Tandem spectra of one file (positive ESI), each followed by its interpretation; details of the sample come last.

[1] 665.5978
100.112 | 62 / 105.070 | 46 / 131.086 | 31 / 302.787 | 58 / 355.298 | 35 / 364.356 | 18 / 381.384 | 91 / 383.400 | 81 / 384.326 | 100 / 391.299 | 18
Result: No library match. No formula scored well. The spectrum may be mixed. RT 13.7 min. Collision energy 30.

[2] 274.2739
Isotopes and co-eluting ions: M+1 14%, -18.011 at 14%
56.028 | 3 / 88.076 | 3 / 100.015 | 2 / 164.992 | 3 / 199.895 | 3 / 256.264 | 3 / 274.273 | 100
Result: Ion formula C16H36NO2+; adduct and structure open. RT 13.7 min. Collision energy 30.

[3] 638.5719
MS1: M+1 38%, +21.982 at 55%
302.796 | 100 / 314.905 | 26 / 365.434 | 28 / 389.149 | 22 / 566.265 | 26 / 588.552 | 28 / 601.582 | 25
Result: Likely inorganic or metal-containing ion. RT 13.7 min. Collision energy 30.

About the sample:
Instrument: Thermo Q Exactive HF-X Orbitrap
Method: data-dependent MS2, positive mode
Run type: pooled QC
Sample metadata: material: Hep3B Cells; chromatography: Reversed phase; Thermo Accucore C30 (150 x 2.1mm,2.6um)
Project: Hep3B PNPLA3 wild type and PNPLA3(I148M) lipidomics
